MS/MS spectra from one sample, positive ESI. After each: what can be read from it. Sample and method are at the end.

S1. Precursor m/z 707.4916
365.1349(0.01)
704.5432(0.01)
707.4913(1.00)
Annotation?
Composition C35H72NaO12+; not identified further. This ion alone may not settle the call. RT = 290 s

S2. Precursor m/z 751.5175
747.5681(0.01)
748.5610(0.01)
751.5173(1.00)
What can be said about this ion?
Composition C37H76NaO13+; not identified further. This ion alone may not settle the call. RT = 290 s

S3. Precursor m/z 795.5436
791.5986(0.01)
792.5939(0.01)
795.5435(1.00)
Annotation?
Tentative composition C39H80NaO14+. This ion alone may not settle the call. RT = 290 s

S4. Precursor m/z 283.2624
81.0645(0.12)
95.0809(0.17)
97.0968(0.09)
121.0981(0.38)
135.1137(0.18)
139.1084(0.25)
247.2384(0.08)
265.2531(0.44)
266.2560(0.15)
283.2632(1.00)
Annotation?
Composition C18H35O2+; not identified further. RT = 291 s

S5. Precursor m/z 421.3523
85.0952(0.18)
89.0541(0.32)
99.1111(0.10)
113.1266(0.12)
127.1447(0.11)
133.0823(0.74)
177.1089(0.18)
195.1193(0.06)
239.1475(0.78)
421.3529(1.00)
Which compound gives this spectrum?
Composition C23H49O6+; not identified further. A better scan would help confirm this. RT = 294 s

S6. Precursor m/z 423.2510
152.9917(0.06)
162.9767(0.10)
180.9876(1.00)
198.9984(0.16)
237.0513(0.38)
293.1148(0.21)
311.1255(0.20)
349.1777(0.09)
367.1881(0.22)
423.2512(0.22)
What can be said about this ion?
[M+H]+ of C20H39O7P, probably dibutyl 2-dibutoxyphosphorylbutanedioate, CCCCOC(=O)CC(C(=O)OCCCC)P(=O)(OCCCC)OCCCC. RT = 296 s.
Possible structures for C20H39O7P [M+H]+ (probability): 0.76 dibutyl 2-dibutoxyphosphorylbutanedioate, CCCCOC(=O)CC(C(=O)OCCCC)P(=O)(OCCCC)OCCCC; 0.24 other
Peak formulas, by exact mass: 162.9767: C4H4O5P+; 180.9876: C4H6O6P+; 198.9984: C4H8O7P+; 237.0513: C8H14O6P+; 293.1148: C12H22O6P+; 311.1255: C12H24O7P+; 349.1777: C16H30O6P+ (C4H10O lost); 367.1881: C16H32O7P+ (C4H8 lost); 423.2512: C20H40O7P+ precursor

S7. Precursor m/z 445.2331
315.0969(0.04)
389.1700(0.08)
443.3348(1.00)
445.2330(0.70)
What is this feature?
Tentative composition C20H39NaO7P+. Some main peaks are unassigned, so the spectrum may be mixed. RT = 297 s

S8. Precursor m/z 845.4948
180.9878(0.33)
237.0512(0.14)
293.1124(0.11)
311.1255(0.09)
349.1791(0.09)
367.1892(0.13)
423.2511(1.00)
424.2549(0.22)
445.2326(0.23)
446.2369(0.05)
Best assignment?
Tentative composition C40H79O14P2+. RT = 297 s.
Peak formulas, by exact mass: 180.9878: C4H6O6P+; 293.1124: C12H22O6P+

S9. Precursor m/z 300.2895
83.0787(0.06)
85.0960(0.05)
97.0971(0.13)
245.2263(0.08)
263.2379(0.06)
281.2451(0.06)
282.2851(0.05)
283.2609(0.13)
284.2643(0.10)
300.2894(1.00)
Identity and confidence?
Tentative composition C18H38NO2+. RT = 298 s

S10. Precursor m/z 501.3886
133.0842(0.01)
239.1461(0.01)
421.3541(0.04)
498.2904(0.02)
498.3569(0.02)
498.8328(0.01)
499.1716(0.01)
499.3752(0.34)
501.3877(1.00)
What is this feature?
Tentative composition C32H53O4+. A better scan would help confirm this. RT = 299 s

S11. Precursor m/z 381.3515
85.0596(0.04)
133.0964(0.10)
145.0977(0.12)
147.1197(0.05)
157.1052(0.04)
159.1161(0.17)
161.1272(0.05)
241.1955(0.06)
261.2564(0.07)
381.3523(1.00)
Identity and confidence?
Tentative composition C28H45+. RT = 300 s

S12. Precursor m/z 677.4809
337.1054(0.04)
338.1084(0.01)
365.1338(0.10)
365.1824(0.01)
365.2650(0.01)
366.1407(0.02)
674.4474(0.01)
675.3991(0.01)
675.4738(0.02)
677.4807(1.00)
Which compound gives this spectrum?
Tentative composition C34H70NaO11+. This ion alone may not settle the call. RT = 301 s

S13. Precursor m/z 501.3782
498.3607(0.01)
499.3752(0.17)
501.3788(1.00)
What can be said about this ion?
Tentative composition C26H54NaO7+. This ion alone may not settle the call. RT = 301 s

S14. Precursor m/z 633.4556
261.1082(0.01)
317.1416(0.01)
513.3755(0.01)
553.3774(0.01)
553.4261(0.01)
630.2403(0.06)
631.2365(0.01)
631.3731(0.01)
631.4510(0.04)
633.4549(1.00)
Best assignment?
Tentative composition C32H66NaO10+. This ion alone may not settle the call. RT = 302 s

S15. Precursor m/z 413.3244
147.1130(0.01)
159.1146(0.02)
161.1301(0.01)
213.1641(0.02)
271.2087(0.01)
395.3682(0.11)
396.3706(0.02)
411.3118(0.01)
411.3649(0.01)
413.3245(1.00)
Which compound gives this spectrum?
Composition C22H46NaO5+; not identified further. This ion alone may not settle the call. RT = 302 s

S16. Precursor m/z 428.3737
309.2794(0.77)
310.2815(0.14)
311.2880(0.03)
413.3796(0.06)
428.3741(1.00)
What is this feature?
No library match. Candidate ion formulas, none certain: C25H50NO4+, score 0.24. RT = 302 s

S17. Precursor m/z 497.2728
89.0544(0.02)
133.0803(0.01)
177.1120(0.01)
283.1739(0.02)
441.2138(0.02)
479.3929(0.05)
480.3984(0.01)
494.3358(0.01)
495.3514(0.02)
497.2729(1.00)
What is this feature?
Composition C24H42NaO9+; not identified further. This ion alone may not settle the call. RT = 303 s

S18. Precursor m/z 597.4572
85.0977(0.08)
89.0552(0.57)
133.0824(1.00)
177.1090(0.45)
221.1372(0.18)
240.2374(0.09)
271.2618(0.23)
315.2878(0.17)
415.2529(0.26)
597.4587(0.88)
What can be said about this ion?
Tentative composition C31H65O10+. A better scan would help confirm this. Some main peaks are unassigned, so the spectrum may be mixed. RT = 305 s

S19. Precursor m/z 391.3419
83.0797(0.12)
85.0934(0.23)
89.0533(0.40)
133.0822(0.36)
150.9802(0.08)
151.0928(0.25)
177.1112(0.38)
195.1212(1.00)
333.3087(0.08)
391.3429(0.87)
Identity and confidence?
C22H47O5+; most likely C22H46O5 as [M+H]+. No structure assigned. RT = 305 s.
Possible structures for C22H46O5 [M+H]+ (probability): 0.38 2-[2-[2-(2-tetradecoxyethoxy)ethoxy]ethoxy]ethanol, CCCCCCCCCCCCCCOCCOCCOCCOCCO; 0.08 2-[2-[2-(2-tetradecan-6-yloxyethoxy)ethoxy]ethoxy]ethanol, CCCCCCCCC(CCCCC)OCCOCCOCCOCCO; 0.07 2-[2-[2-(2-tetradecan-7-yloxyethoxy)ethoxy]ethoxy]ethanol, CCCCCCCC(CCCCCC)OCCOCCOCCOCCO; 0.06 1-[2-[2-[2-(2-heptoxyethoxy)ethoxy]ethoxy]ethoxy]heptane, CCCCCCCOCCOCCOCCOCCOCCCCCCC; 0.05 2-[2-[2-(2-tetradecan-4-yloxyethoxy)ethoxy]ethoxy]ethanol, CCCCCCCCCCC(CCC)OCCOCCOCCOCCO; 0.36 other
Peak formulas, by exact mass: 195.1212: C8H19O5+; 391.3429: C22H47O5+ precursor

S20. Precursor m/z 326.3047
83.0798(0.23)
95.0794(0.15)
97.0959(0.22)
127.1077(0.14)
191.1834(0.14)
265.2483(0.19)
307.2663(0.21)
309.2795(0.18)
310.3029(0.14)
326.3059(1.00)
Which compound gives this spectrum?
Tentative composition C20H40NO2+. RT = 305 s

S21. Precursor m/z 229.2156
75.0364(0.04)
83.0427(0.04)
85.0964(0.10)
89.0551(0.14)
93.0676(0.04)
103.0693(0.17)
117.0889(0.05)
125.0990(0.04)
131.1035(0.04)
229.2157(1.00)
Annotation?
Composition C14H29O2+; not identified further. A better scan would help confirm this. RT = 306 s

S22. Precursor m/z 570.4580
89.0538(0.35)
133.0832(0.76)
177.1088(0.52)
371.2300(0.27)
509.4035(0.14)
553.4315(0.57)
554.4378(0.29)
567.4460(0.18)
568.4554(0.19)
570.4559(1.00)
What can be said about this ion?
Tentative composition C29H64NO9+. A better scan would help confirm this. RT = 306 s

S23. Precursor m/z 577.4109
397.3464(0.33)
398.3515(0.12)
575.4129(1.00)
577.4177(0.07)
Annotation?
Tentative composition C34H57O7+. A better scan would help confirm this. Some main peaks are unassigned, so the spectrum may be mixed. RT = 307 s

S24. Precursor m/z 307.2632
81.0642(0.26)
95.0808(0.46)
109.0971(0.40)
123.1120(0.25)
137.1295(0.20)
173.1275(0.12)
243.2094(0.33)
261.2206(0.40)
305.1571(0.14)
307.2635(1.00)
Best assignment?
Composition C20H35O2+; not identified further. A better scan would help confirm this. Some main peaks are unassigned, so the spectrum may be mixed. RT = 307 s

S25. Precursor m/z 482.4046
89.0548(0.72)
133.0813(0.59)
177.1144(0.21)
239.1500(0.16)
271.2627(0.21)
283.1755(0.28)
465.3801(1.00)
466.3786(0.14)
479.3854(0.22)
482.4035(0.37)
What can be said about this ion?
Composition C25H56NO7+; not identified further. A better scan would help confirm this. RT = 308 s

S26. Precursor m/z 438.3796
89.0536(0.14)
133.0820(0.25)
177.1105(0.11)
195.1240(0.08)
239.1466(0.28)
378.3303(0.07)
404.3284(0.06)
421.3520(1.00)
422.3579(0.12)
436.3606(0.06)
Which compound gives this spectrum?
C23H52NO6+; most likely C23H48O6 as [M+NH4]+. No structure assigned. A better scan would help confirm this. RT = 308 s.
Possible structures for C23H48O6 [M+NH4]+ (probability): 0.10 2-[2-[2-[2-(2-tridecoxyethoxy)ethoxy]ethoxy]ethoxy]ethanol, CCCCCCCCCCCCCOCCOCCOCCOCCOCCO; 0.03 CC(C)CCCCCCCCCCOCCOCCOCCOCCOCCO; 0.87 other
Peak formulas, by exact mass: 239.1466: C10H23O6+; 421.3520: C23H49O6+ (NH3 lost)

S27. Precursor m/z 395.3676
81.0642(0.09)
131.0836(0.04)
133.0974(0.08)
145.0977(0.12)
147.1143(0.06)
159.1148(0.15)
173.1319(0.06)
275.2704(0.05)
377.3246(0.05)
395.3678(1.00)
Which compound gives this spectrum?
Tentative composition C29H47+. A better scan would help confirm this. RT = 308 s

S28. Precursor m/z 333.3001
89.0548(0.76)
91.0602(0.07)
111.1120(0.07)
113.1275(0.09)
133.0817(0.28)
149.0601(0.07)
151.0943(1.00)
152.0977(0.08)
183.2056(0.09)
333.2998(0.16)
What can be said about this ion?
Tentative composition C19H41O4+. A better scan would help confirm this. RT = 308 s

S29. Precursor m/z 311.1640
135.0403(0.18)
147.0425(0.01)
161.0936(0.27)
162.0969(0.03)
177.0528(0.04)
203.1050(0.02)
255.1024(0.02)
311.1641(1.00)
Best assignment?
[M+H]+ of C20H22O3; best candidate, uncertain: Avobenzone, COc1ccc(C(=O)CC(=O)c2ccc(C(C)(C)C)cc2)cc1. RT = 311 s

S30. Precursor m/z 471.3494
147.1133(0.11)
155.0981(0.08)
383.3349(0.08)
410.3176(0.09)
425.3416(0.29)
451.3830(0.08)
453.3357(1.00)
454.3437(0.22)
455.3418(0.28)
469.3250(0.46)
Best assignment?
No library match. Formula: undetermined. Losses from the precursor: H2O to 453.3357, CH2O2 to 425.3416. RT = 311 s

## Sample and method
Source: Homo sapiens
Instrument: maXis
Sample: material: skin; clinical group: healthy
Project: DrugMetabolism
Accession: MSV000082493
